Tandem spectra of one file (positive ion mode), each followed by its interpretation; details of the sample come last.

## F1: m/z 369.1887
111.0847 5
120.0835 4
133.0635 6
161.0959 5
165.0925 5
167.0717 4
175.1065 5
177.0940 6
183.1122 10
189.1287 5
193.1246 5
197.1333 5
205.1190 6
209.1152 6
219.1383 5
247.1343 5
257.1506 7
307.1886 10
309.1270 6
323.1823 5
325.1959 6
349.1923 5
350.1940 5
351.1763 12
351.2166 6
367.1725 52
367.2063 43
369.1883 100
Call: Mass differences fit CH2O2 to 323.1823. Retention 197 s.

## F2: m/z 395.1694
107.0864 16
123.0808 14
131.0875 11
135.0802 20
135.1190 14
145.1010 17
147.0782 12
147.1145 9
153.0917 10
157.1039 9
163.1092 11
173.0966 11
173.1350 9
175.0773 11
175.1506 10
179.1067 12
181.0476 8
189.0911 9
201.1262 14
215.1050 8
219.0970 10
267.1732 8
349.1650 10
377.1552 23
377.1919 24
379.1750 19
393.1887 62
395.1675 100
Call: Best ion formula, uncertain: C20H27O8+. Retention 199 s.

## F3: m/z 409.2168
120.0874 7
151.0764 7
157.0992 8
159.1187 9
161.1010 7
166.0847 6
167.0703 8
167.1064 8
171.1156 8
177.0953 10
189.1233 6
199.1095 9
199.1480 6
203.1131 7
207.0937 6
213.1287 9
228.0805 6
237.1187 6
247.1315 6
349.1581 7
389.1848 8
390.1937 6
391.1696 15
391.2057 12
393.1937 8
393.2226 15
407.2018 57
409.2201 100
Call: Best ion formula, uncertain: C20H34NaO7+. A better scan would help confirm this. Retention 199 s.

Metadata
Organism: Atta texana
Acquired on: maXis
Setting: fungus garden layer D
Method: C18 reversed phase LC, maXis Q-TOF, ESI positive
Extract: dichloromethane-methanol (2:1)
Material: fungus garden
Title: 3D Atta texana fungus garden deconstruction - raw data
